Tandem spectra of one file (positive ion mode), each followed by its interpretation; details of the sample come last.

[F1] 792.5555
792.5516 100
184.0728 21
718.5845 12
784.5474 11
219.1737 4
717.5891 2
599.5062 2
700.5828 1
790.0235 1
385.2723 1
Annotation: Best ion formula, uncertain: C45H79NO8P+. RT 342 s.

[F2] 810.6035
647.5052 100 C43H67O4+
788.5260 38
625.5198 30
184.0733 3
603.5364 2
Annotation: Best ion formula, uncertain: C46H85NO8P+. A better scan would help confirm this. RT 349 s.

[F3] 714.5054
577.5175 100 C37H69O4+
573.4869 11 C37H65O4+
564.4261 3
547.3938 3
599.4965 2
Annotation: Best ion formula, uncertain: C39H73NO8P+. A better scan would help confirm this. RT 351 s.

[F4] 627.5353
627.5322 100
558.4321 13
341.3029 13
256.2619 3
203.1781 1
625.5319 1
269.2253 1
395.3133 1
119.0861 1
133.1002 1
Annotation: Best ion formula, uncertain: C41H71O4+. RT 354 s.

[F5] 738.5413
597.4864 100
184.0728 42 C5H15NO4P+
729.5876 23
313.2731 9 C19H37O3+
711.5808 2
720.5288 2
Annotation: C42H77NO7P+; most likely C42H76NO7P as [M+H]+. No structure assigned. RT 354 s.

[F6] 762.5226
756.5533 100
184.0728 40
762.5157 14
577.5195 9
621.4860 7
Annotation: Best ion formula, uncertain: C40H77NO10P+. A better scan would help confirm this. Much of the strong signal is not assigned to this ion. RT 355 s.

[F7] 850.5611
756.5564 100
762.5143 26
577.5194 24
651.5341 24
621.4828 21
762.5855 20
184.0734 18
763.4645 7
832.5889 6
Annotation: Best ion formula, uncertain: C47H81NO10P+. A better scan would help confirm this. RT 355 s.

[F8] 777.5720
732.5549 100 C40H79NO8P+
184.0730 87 C5H15NO4P+
636.5081 6
124.9999 3
496.3424 2
Annotation: Best ion formula, uncertain: C41H82N2O9P+. RT 358 s.

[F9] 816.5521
627.5345 100 C41H71O4+
816.5497 37 precursor
675.5254 26
812.5440 21
341.3051 11 C21H41O3+
808.5712 5
799.5465 4
807.5738 4
674.5232 3
Annotation: Best ion formula, uncertain: C47H79NO8P+. RT 360 s.

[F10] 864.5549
723.5330 100 C49H71O4+
864.5537 85 precursor
806.5689 41
184.0734 6 C5H15NO4P+
832.5870 5
385.2747 4
Annotation: Best ion formula, uncertain: C51H79NO8P+. RT 366 s.

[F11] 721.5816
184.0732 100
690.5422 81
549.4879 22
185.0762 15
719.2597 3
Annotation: Formula candidates: C39H82N2O7P+ (score 0.11, explains 94%). Precursor loses CH5N to 690.5422. RT 371 s.

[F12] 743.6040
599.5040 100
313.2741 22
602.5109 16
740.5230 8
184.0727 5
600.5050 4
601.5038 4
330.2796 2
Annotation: Formula candidates: C42H84N2O6P+ (score 0.21, explains 88%). RT 377 s.

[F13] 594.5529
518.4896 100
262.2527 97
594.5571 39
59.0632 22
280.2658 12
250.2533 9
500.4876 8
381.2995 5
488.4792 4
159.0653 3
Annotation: Formula candidates: C36H72N3O3+ (score 0.09, explains 69%). RT 379 s.

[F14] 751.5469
579.5338 100 C37H71O4+
600.5077 42 C39H68O4+•
741.5278 21
751.5495 8 precursor
599.5036 4
313.2735 3
327.2888 3
314.2773 3
Annotation: Best ion formula, uncertain: C40H80O10P+. RT 379 s.

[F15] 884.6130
834.6013 100 C48H85NO8P+
884.6148 52 precursor
184.0736 26 C5H15NO4P+
Annotation: Best ion formula, uncertain: C52H87NO8P+. A better scan would help confirm this. RT 384 s.

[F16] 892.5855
774.5446 100
834.6015 97
385.2745 55 C25H37O3+
390.2774 23
751.5668 20 C51H75O4+
184.0727 16 C5H15NO4P+
633.5264 16
756.5392 3
508.2844 3
292.3000 2
Annotation: Best ion formula, uncertain: C53H83NO8P+. RT 396 s.

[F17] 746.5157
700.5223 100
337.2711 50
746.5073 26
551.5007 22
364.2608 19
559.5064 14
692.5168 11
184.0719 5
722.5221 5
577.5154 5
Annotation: Formula candidates: C41H73NNaO9+ (score 0.08, explains 89%). RT 400 s.

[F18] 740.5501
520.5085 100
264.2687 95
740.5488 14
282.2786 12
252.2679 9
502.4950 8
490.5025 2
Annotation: Formula candidates: C45H74NO7+ (score 0.14, explains 96%). RT 407 s.

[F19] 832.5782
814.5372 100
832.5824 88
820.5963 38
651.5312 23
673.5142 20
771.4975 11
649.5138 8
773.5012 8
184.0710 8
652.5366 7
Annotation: Best ion formula, uncertain: C46H84NNaO8P+. Much of the strong signal is not assigned to this ion. RT 408 s.

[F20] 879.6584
651.5348 100
792.5518 42 C45H79NO8P+
879.6565 22 precursor
850.6157 21 C48H87N2O8P+•
875.6329 16
652.5399 12
797.5873 7 C49H82O6P+
653.5417 7
774.5461 5
793.5602 4
Annotation: Best ion formula, uncertain: C50H92N2O8P+. Another ion of the same compound would help confirm this. RT 411 s.

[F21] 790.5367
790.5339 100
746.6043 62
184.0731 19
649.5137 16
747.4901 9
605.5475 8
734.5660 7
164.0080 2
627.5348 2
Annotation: Best ion formula, uncertain: C43H78NNaO8P+. A better scan would help confirm this. RT 418 s.

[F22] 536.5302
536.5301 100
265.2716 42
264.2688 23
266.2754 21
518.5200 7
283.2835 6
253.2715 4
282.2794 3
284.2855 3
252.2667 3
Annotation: Best ion formula, uncertain: C35H68NO2+. What was isolated is the M+2 isotope of that ion. RT 427 s.

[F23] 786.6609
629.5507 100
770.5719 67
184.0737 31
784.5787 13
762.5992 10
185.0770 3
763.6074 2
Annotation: Best ion formula, uncertain: C45H90N2O6P+. What was isolated is the M+1 isotope of that ion. RT 429 s.

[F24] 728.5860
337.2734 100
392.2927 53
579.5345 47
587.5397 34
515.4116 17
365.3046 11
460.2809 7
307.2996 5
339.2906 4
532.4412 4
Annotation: Formula candidates: C45H78NO6+ (score 0.09, explains 89%). RT 436 s.

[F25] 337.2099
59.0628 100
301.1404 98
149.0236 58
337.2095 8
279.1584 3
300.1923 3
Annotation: Reads as metal adduct ion. RT 438 s.

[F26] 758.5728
613.5545 100 C41H73O3+
754.5732 65
758.5724 24 precursor
740.6224 10
605.5464 6 C39H73O4+
184.0731 4
578.5754 3
Annotation: Best ion formula, uncertain: C42H81NO8P+. A better scan would help confirm this. RT 439 s.

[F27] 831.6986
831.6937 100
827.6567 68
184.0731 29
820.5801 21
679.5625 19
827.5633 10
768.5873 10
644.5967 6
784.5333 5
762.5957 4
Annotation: Best ion formula, uncertain: C47H96N2O7P+. RT 444 s.

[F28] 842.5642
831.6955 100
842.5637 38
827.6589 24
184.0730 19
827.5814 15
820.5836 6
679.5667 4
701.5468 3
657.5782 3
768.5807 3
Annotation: Best ion formula, uncertain: C47H82NNaO8P+. Another ion of the same compound would help confirm this. Much of the strong signal is not assigned to this ion. RT 445 s.

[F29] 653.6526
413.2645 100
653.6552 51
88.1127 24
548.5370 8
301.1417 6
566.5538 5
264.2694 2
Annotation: Reads as inorganic or metal-containing ion. A better scan would help confirm this. RT 445 s.

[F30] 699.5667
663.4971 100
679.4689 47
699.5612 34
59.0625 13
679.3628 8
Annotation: Ion formula C43H75N2O5+; adduct and structure open. Another ion of the same compound would help confirm this. Much of the strong signal is not assigned to this ion. RT 446 s.

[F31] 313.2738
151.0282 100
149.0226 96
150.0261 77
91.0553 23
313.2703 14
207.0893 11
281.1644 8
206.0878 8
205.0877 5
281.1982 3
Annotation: Ion formula C19H37O3+; adduct and structure open. A better scan would help confirm this. Much of the strong signal is not assigned to this ion. RT 448 s.

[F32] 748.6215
748.6188 100 precursor
184.0727 21 C5H15NO4P+
639.4967 16
746.2365 1
607.5536 1
Annotation: Probably PC O-34:0, C42H86NO7P, as [M+H]+. RT 449 s.

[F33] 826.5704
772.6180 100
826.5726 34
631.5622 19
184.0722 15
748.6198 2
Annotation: Best ion formula, uncertain: C47H82NNaO7P+. Another ion of the same compound would help confirm this. Much of the strong signal is not assigned to this ion. RT 449 s.

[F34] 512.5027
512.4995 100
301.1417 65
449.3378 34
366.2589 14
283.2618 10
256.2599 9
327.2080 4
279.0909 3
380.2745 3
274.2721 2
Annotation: Best ion formula, uncertain: C32H66NO3+. This spectrum alone may not be enough to confirm it. Much of the strong signal is not assigned to this ion. RT 451 s.

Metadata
Source: Mus musculus
Sample: time: 1 year old; material: retinal tissue; genotype: Abca1/Abcg1 double knockout, rod specific
Data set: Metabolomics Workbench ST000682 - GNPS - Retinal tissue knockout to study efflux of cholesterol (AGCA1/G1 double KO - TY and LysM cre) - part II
